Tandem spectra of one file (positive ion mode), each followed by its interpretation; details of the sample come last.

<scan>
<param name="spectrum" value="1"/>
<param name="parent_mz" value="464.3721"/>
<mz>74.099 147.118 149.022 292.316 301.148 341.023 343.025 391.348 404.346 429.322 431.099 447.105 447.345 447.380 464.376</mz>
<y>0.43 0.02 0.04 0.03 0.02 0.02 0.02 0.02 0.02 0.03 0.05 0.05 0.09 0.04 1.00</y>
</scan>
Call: Tentative composition C28H50NO4+. A better scan would help confirm this. Retention 310 s.

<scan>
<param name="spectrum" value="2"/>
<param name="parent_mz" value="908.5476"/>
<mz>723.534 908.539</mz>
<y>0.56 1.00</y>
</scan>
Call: Tentative composition C52H79NO10P+. A better scan would help confirm this. Retention 311 s.

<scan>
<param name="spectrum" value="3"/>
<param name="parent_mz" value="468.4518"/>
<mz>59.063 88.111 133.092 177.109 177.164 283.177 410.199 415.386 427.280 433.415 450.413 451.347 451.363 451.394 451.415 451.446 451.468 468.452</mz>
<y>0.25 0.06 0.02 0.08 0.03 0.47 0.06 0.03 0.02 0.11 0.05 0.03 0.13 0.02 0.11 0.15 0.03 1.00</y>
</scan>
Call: Losses from the precursor: H2O + NH3 to 433.415. Low-mass fragments fit 88.111 C5H14N+. Formula: undetermined. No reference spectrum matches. Retention 317 s.

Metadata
Sample origin: Mus musculus
Material: sciatic nerve
Time: 24 weeks of age
Strain: C57BL/6
Treatment: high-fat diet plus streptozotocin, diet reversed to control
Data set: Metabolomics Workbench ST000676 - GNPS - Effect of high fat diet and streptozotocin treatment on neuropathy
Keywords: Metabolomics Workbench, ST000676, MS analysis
